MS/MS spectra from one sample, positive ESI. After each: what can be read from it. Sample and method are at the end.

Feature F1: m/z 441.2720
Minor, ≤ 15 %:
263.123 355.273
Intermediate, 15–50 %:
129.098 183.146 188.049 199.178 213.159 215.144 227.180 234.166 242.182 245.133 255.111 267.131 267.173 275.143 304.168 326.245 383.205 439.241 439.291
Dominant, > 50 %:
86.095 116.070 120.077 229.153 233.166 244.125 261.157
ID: Losses from the precursor: C3H2O3 to 355.273. Small ions: 116.070 C5H10NO2+, 86.095 C5H12N+. Commonly read as 86.095 (leucine or isoleucine immonium), though other structures fit. Eluted at 3.5 min.

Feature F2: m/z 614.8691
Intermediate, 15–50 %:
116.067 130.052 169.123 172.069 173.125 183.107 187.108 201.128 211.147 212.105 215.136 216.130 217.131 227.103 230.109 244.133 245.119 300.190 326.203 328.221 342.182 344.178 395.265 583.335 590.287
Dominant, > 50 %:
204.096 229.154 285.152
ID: Small ions: 172.069 C6H10N3O3+. Eluted at 3.6 min.

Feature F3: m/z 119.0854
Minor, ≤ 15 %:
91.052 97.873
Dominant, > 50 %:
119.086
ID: Best ion formula, uncertain: C9H11+. Possibly formed in the source. Eluted at 5.2 min.

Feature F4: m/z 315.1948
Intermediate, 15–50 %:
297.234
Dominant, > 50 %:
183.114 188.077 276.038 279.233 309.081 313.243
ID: Best ion formula, uncertain: C18H28NaO3+. Another ion of the same compound would help confirm this. Eluted at 6.5 min.

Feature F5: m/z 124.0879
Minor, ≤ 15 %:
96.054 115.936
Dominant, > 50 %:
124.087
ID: Best ion formula, uncertain: C6H10N3+. A better scan would help confirm this. Estimated probability 0.63. Eluted at 7.1 min.
Fragment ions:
- 124.087 = precursor
- 96.054 = C4H6N3+

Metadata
Species: Staphylococcus epidermidis
Mass spectrometer: maXis
Run details: extract: methanol; medium: Tryptic Soy Broth; setting: healthy human skin isolate; material: bacterial culture supernatant extract
Data set: Staphylococcus healthy skin isolates
Accession: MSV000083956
